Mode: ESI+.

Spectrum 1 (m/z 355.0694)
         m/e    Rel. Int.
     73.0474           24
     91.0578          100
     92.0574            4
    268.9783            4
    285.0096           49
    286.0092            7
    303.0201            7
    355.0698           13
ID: Reads as siloxane background ion. (p = 0.95). RT = 0.1 min

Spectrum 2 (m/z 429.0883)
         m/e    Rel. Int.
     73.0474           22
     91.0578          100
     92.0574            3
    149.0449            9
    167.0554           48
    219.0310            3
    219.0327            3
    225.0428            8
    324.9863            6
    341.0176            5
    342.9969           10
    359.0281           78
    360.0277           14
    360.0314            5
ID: Reads as siloxane background ion. (p = 0.95). RT = 0.1 min

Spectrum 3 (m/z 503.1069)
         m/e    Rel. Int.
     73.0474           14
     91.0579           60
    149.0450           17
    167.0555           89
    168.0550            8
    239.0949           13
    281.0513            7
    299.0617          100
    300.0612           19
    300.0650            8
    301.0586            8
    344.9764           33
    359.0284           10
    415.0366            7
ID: Reads as siloxane background ion. (p = 0.95). RT = 0.2 min

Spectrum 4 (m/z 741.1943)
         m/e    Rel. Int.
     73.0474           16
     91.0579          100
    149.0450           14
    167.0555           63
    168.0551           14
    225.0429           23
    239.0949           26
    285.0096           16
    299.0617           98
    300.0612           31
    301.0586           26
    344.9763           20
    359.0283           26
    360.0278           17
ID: Reads as siloxane background ion. (p = 0.95). RT = 0.3 min

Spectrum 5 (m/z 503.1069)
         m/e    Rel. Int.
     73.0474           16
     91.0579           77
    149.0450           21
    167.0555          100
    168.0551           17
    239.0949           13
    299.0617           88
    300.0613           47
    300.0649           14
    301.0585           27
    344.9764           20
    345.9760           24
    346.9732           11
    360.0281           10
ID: Reads as siloxane background ion. (p = 0.95). RT = 0.3 min

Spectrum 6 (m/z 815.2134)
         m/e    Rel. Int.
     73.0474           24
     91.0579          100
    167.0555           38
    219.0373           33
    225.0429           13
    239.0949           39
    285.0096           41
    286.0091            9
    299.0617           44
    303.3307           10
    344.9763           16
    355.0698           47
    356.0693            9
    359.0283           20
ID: Reads as siloxane background ion. (p = 0.95). RT = 0.3 min

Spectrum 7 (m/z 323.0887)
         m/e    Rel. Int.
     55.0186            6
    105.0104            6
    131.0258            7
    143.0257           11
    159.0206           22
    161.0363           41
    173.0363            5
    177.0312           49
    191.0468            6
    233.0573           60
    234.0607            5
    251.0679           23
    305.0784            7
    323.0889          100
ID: Reads as metal adduct ion. (p = 0.57). RT = 2.3 min

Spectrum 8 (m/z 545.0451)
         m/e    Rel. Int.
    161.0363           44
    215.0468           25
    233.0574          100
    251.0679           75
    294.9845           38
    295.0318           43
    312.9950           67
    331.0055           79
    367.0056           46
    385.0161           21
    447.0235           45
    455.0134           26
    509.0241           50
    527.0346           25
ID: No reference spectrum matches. Candidate ion formulas, none certain: C22H19NaO13P+ (100% of fragment height). Neutral losses: 2 H2O to 509.0241. RT = 2.4 min

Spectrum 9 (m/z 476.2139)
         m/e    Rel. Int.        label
     84.0813           13    C5H10N+
    129.1024           96  C6H13N2O+
    130.1057            4
    139.0867            3
    146.0601          100    C9H8NO+
    147.0634            6
    158.0601           26   C10H8NO+
    175.0866           16 C10H11N2O+
    219.0765            4
    222.1237           10 C11H16N3O2+
    223.1077            4 C11H15N2O3+
    237.0869           38 C11H13N2O4+
    240.1342           25 C11H18N3O3+
    458.2032            5 C22H28N5O6+
ID: Ion C22H30N5O7+, likely [M+H]+ of C22H29N5O7; structure open. (p = 0.75). RT = 3.0 min.
Ranked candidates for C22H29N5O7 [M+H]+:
- NCCCCC(NC(=O)C1CCC(=O)N1)C(=O)NC(CC1(O)C(=O)Nc2ccccc21)C(=O)O (in silico) 19%
- other 81%

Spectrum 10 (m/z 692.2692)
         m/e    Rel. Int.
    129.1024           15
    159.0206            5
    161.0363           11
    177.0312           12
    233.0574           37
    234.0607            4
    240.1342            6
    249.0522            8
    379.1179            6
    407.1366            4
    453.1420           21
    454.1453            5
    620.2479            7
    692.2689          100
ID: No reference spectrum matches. No confident formula. Fragments with one fitting formula: 129.1024 C6H13N2O+. RT = 3.6 min

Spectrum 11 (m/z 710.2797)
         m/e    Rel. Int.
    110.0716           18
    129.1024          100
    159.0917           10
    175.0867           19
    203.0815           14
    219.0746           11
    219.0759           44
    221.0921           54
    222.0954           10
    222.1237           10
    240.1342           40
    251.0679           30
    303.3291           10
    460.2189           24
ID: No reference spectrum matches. No confident formula. Fragments with one fitting formula: 159.0917 C10H11N2+, 129.1024 C6H13N2O+, 110.0716 C5H8N3+. Commonly read as 110.0716 (histidine immonium), though other structures fit. RT = 3.8 min

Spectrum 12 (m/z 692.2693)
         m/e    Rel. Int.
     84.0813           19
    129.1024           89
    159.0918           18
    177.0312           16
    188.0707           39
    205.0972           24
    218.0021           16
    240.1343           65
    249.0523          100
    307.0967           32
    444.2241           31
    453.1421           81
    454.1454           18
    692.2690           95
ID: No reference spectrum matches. No confident formula. Fragments with one fitting formula: 159.0918 C10H11N2+, 129.1024 C6H13N2O+, 84.0813 C5H10N+. Commonly read as 159.0918 (tryptophan immonium), 84.0813 (lysine or pipecolate immonium), though other structures fit. RT = 4.8 min

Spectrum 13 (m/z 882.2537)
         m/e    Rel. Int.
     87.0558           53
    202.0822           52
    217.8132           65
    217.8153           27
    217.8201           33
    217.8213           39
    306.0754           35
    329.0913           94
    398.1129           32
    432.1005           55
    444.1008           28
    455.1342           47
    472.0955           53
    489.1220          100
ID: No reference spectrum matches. No confident formula. Fragments with one fitting formula: 87.0558 C3H7N2O+. RT = 5.7 min

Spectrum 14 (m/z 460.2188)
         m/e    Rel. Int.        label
     84.0813           17    C5H10N+
     86.0970           11    C5H12N+
    129.1024          100  C6H13N2O+
    130.1057           25
    173.1285           12 C8H17N2O2+
    175.0867           28 C10H11N2O+
    176.0900           22
    201.1234            6 C9H17N2O3+
    221.0921           35 C11H13N2O3+
    222.0954           33
    222.1237            8 C11H16N3O2+
    223.1270            5
    240.1342           24 C11H18N3O3+
    241.1376           15
ID: Ion C22H30N5O6+, likely [M+H]+ of C22H29N5O6; structure open. Class: Carboxylic acids and derivatives. (p = 0.89). RT = 5.7 min.
Ranked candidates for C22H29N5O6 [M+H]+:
- NCCCCC(NC(=O)C1CCC(=O)N1)C(=O)NC(Cc1c[nH]c2ccc(O)cc12)C(=O)O (in silico) 17%
- NCCCCC(NC(=O)C1CCC(=O)N1)C(=O)NC(CC1C(=O)Nc2ccccc21)C(=O)O (in silico) 3%
- other 80%

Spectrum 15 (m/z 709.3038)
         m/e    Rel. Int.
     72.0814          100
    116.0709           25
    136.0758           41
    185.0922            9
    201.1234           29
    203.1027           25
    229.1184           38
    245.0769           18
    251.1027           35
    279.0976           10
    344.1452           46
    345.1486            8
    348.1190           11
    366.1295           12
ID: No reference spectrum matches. No confident formula. Fragments with one fitting formula: 136.0758 C8H10NO+, 116.0709 C5H10NO2+, 72.0814 C4H10N+. Commonly read as 136.0758 (tyrosine immonium), though other structures fit. RT = 6.2 min

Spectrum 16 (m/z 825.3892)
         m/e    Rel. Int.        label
     70.0658           80     C4H8N+
    129.1024           25  C6H13N2O+
    147.1129           17 C6H15N2O2+
    155.0815           23 C7H11N2O2+
    175.0867           99 C10H11N2O+
    226.1550           34 C11H20N3O2+
    244.1656           77 C11H22N3O3+
    282.1237           33 C16H16N3O2+
    301.1870           47 C13H25N4O4+
    398.2397          100
    399.2431           19
    428.1565           26
    582.3033           16
    825.3889           20 C38H53N10O11+ precursor
ID: Ion C38H53N10O11+, likely [M+H]+ of C38H52N10O11; structure open. (p = 0.82). RT = 6.7 min

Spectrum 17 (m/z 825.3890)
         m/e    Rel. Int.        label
     70.0657           49     C4H8N+
    127.0867            9  C6H11N2O+
    129.1023           25  C6H13N2O+
    147.1128           10 C6H15N2O2+
    155.0815           18 C7H11N2O2+
    175.0866          100 C10H11N2O+
    226.1549           21 C11H20N3O2+
    244.1655           60 C11H22N3O3+
    301.1868           37
    303.3302           11
    398.2396           84
    399.2430           10
    428.1562           27
    825.3884           32 C38H53N10O11+ precursor
ID: Ion C38H53N10O11+, likely [M+H]+ of C38H52N10O11; structure open. (p = 0.82). RT = 7.0 min

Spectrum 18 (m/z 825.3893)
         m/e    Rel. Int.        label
     70.0658           38     C4H8N+
    129.1024           12  C6H13N2O+
    147.1129            8 C6H15N2O2+
    155.0816           16 C7H11N2O2+
    175.0867          100 C10H11N2O+
    176.0900            9
    226.1550           18 C11H20N3O2+
    244.1656           57 C11H22N3O3+
    301.1870           30 C13H25N4O4+
    398.2398           86
    399.2432           17
    428.1564           28
    429.1598            7
    825.3889           32 C38H53N10O11+ precursor
ID: Ion formula probably C38H53N10O11+. (p = 0.82). RT = 7.9 min

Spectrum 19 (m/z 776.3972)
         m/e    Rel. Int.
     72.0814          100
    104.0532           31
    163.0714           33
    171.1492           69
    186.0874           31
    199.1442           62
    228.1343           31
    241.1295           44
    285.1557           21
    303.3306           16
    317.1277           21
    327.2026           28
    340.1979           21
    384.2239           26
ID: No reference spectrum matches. No confident formula. Fragments with one fitting formula: 72.0814 C4H10N+. RT = 7.9 min

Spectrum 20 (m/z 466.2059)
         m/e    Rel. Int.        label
     96.0061            4
    129.1024            3
    151.0479           10 C5H8N2NaO2+
    151.0843           20 C6H12N2NaO+
    152.0319            4
    181.0737            7 C10H10N2Na+
    210.0526            6 C11H9NNaO2+
    227.0791           46
    228.0825            4
    262.1162          100
    263.1196            9
    280.1268           64 C11H19N3NaO4+
    281.1301            5
    466.2061           61 C22H29N5NaO5+ precursor
ID: Likely NCCCCC(NC(=O)C1CCC(=O)N1)C(=O)NC(Cc1c[nH]c2ccccc12)C(=O)O or a close isomer (C22H29N5O5, [M+Na]+). Class: Carboxylic acids and derivatives. (p = 0.74). RT = 8.5 min.
Ranked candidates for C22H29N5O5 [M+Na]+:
- NCCCCC(NC(=O)C1CCC(=O)N1)C(=O)NC(Cc1c[nH]c2ccccc12)C(=O)O 74%
- other 26%

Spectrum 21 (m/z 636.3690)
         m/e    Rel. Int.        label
     70.0658            4     C4H8N+
     84.0813            7    C5H10N+
    129.1024           10  C6H13N2O+
    156.0769            5 C6H10N3O2+
    217.1205            6
    217.1334            3 C13H17N2O+
    325.1483            3
    405.2836            4
    508.3109            6
    533.3423           14 C25H46N6NaO5+
    534.3454            3
    579.3478           11 C26H48N6NaO7+
    580.3510            3
    636.3692          100 C28H51N7NaO8+ precursor
ID: Ion C28H51N7NaO8+, likely [M+Na]+ of C28H51N7O8; structure open. Another ion of the same compound would help confirm this. (p = 0.87). RT = 8.7 min

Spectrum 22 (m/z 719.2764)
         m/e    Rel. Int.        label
     79.9189            4
    195.0741            4
    248.0642            4
    292.1267           15
    303.3300            3
    422.1435           12
    423.1468            2
    450.1383            6
    494.2010            6
    576.2178            3 C26H31N7NaO7+
    591.2172            3
    622.2231           26 C27H33N7NaO9+
    623.2267           10
    719.2758          100 C32H40N8NaO10+ precursor
ID: Ion C32H40N8NaO10+, likely [M+Na]+ of C32H40N8O10; structure open. Another ion of the same compound would help confirm this. (p = 0.75). RT = 9.1 min

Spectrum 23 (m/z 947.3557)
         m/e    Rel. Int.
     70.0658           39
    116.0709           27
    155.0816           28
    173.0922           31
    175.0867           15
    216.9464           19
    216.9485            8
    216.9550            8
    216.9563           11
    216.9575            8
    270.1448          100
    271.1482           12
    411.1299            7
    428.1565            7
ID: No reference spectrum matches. No confident formula. Fragments with one fitting formula: 173.0922 C7H13N2O3+, 116.0709 C5H10NO2+, 70.0658 C4H8N+. Commonly read as 70.0658 (proline immonium), though other structures fit. RT = 9.1 min

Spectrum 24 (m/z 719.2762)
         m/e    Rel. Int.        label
     70.0658            5     C4H8N+
     79.9189            4
     84.0813            2    C5H10N+
    129.1023            2  C6H13N2O+
    248.0643            3
    292.1267           14
    303.3310            4
    422.1433           10
    450.1384            6
    494.2010            5
    591.2176            5
    622.2232           26 C27H33N7NaO9+
    623.2264            5
    719.2759          100 C32H40N8NaO10+ precursor
ID: Ion C32H40N8NaO10+, likely [M+Na]+ of C32H40N8O10; structure open. Class: Polypeptides. Another ion of the same compound would help confirm this. (p = 0.85). RT = 9.6 min

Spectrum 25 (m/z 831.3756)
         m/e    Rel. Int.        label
    217.1370            4
    292.1267           18
    420.2216           15
    478.2061           10
    560.2229            6
    575.2225            6
    606.2283           19
    606.3010            6
    607.2315            5
    703.2809          100 C32H40N8NaO9+
    703.3170            4
    704.2844           35
    705.2879            4
    831.3757          100 C38H52N10NaO10+ precursor
ID: Ion C38H52N10NaO10+, likely [M+Na]+ of C38H52N10O10; structure open. Another ion of the same compound would help confirm this. (p = 0.89). RT = 10.2 min

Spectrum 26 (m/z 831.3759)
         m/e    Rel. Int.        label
     91.0579            6
    292.1267           13
    293.1299            7
    299.0617            7
    355.0698            6
    420.2217            9
    421.2248            9
    479.2094            7
    576.2255            6
    606.2281            8
    607.2314           21
    703.2809           24 C32H40N8NaO9+
    704.2843          100
    705.2877           18
ID: Ion C38H52N10NaO10+, likely [M+Na]+ of C38H52N10O10; structure open. Another ion of the same compound would help confirm this. (p = 0.84). RT = 10.3 min

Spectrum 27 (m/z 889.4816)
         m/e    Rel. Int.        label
     72.0814           34    C4H10N+
     86.0969           28    C5H12N+
    104.0532           16   C4H10NS+
    163.0714           12 C5H11N2O4+
    171.1492           15  C9H19N2O+
    185.1649           32 C10H21N2O+
    186.0874           13 C7H12N3O3+
    199.1441           15 C10H19N2O2+
    213.1597          100 C11H21N2O2+
    241.1295           24
    256.1654           12 C12H22N3O3+
    312.2280           44
    327.2026           14
    341.2182           15
ID: Ion C38H69N10O12S+, likely [M+H]+ of C38H68N10O12S; structure open. (p = 0.82). RT = 10.9 min

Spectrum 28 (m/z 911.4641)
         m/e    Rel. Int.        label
     70.0658            9     C4H8N+
     84.0814            6    C5H10N+
    110.0716            7    C5H8N3+
    217.0829           26
    217.0851           16
    217.0867            7
    217.1093            6
    217.1109           13
    217.1122           17 C8H17N4OS+
    217.1134           12
    721.4039            7
    808.4363            9
    854.4417            6 C36H65N9NaO11S+
    911.4630          100 C38H68N10NaO12S+ precursor
ID: Ion C38H68N10NaO12S+, likely [M+Na]+ of C38H68N10O12S; structure open. Another ion of the same compound would help confirm this. (p = 0.73). RT = 11.0 min

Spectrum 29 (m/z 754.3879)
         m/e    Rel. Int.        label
     70.0658           32     C4H8N+
    116.0709           26  C5H10NO2+
    155.0815           23 C7H11N2O2+
    159.0918           20  C10H11N2+
    173.0921           27 C7H13N2O3+
    270.1447          100 C12H20N3O4+
    271.1481            8
    384.1665            5
    412.1615            7
ID: Ion formula probably C36H52N9O9+. (p = 0.76). RT = 11.4 min

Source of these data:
Sample origin: Vipera
MS platform: Q Exactive HF
Preparation in this study: Venom samples analysed native or reduced with TCEP; top-down LC-MS/MS on Q Exactive HF.
Study design: Top-down proteomics of venoms from twelve Turkish viper species. Each venom was analysed native and after reduction with TCEP to characterise venom proteoforms including disulfide-bonded ones.
Run details: material: venom; treatment: reduced with TCEP
Data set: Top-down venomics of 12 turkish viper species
